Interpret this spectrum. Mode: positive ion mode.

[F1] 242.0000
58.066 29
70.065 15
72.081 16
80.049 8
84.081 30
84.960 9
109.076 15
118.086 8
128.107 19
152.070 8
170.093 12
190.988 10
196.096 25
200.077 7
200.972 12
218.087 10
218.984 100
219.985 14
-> No confident match or formula. Retention time: 16 s.

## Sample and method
Organism: Homo sapiens
MS platform: Q Exactive
Preparation in this study: Stool (about 30 mg) extracted; C18 reversed-phase LC-MS/MS, positive mode, Q Exactive; 5 µL injection.
Sample metadata: clinical group: inflammatory bowel disease; material: feces; method: C18 reversed-phase, positive mode, Q Exactive
Dataset: SEED - Hyperbaric
Tags: stool
